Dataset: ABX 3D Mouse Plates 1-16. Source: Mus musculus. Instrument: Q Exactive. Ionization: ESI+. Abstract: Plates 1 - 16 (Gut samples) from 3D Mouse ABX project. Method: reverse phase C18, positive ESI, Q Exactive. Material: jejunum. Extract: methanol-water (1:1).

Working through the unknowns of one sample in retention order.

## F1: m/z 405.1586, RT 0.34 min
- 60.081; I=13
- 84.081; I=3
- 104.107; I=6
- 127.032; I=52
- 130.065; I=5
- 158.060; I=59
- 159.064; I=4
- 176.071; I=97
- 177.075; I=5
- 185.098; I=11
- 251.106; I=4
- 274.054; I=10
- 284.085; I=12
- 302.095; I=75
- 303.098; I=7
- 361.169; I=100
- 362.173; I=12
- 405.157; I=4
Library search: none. Ranked ion formulas (unconfirmed): C19H25N4O4S+ (score 0.64, explains 92%). The first would be C19H24N4O4S as [M+H]+. Assuming C19H25N4O4S+: fragments: 361.169 C18H25N4O2S+, 302.095 C15H16N3O2S+, 284.085 C15H14N3OS+, 274.054 C14H12NO3S+, 176.071 C10H10NO2+, 158.060 C10H8NO+, 130.065 C9H8N+, 127.032 C5H7N2S+, 104.107 C5H14NO+, 60.081 C3H10N+. Mass differences fit CO2 to 361.169.

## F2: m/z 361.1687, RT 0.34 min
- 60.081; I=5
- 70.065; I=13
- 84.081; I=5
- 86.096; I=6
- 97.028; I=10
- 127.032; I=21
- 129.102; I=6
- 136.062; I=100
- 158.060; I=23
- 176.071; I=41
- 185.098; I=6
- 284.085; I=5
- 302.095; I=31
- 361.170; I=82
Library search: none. No formula scored well. Mass differences fit C3H9N to 302.095. Low-mass fragments fit 136.062 C5H6N5+, 129.102 C6H13N2O+, 97.028 C5H5O2+, 86.096 C5H12N+, 70.065 C4H8N+.

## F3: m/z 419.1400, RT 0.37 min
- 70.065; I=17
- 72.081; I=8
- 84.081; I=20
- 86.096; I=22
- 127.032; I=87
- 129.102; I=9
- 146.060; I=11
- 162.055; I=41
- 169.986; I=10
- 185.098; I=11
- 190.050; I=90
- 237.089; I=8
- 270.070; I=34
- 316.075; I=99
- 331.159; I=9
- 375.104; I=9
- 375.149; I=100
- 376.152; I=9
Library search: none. No formula scored well. Low-mass fragments fit 129.102 C6H13N2O+, 86.096 C5H12N+, 84.081 C5H10N+, 72.081 C4H10N+, 70.065 C4H8N+.

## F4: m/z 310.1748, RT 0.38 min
- 70.065; I=100 C4H8N+
- 84.045; I=16 C4H6NO+
- 84.081; I=32 C5H10N+
- 98.060; I=19 C5H8NO+
- 116.071; I=20 C5H10NO2+
- 126.055; I=28 C6H8NO2+
- 130.086; I=6 C6H12NO2+
- 136.075; I=35 C8H10NO+
- 165.054; I=14 C9H9O3+
- 181.980; I=16
- 182.082; I=16 C9H12NO3+
- 185.960; I=15
- 195.113; I=19 C10H15N2O2+
- 199.989; I=32
- 213.001; I=23
- 213.123; I=88 C10H17N2O3+ (loss of C5H7NO)
- 247.107; I=7 C13H15N2O3+ (loss of C2H9NO)
- 310.175; I=30 C15H24N3O4+ precursor
Likely Pro-Pro-Pro, O=C(O)C1CCCN1C(=O)C1CCCN1C(=O)C1CCCN1 or a close isomer (C15H23N3O4, [M+H]+).
Chance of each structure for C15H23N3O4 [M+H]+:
- Pro-Pro-Pro, O=C(O)C1CCCN1C(=O)C1CCCN1C(=O)C1CCCN1: 0.73
- none of these: 0.27

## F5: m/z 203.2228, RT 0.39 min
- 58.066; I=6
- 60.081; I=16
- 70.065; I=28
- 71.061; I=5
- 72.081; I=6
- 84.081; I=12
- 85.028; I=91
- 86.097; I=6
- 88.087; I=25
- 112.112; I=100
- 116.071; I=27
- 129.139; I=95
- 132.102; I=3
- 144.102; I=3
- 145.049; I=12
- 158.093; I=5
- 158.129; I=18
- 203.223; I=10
Best structure, with high confidence: Spermine, NCCCNCCCCNCCCN (C10H26N4, [M+H]+). Some main peaks are unassigned, so the spectrum may be mixed.

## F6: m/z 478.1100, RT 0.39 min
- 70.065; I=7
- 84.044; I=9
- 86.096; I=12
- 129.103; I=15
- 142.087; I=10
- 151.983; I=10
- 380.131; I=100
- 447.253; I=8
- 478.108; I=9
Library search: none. No formula scored well. Low-mass fragments fit 142.087 C7H12NO2+, 129.103 C6H13N2O+, 86.096 C5H12N+, 84.044 C4H6NO+, 70.065 C4H8N+.

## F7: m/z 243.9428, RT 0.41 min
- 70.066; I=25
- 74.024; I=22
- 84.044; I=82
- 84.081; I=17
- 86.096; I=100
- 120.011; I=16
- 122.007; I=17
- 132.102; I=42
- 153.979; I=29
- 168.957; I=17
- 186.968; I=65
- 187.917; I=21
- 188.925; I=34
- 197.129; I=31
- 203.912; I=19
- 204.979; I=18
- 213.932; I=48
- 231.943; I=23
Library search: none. No formula scored well. Mass differences fit CH2O to 213.932.

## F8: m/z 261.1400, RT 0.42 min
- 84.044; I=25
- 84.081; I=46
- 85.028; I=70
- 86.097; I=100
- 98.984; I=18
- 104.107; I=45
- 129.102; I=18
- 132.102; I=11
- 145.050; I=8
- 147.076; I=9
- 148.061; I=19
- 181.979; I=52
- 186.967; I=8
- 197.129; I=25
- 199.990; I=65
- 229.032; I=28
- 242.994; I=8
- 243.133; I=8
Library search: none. No formula scored well. Low-mass fragments fit 132.102 C6H14NO2+, 104.107 C5H14NO+, 86.097 C5H12N+, 84.081 C5H10N+.
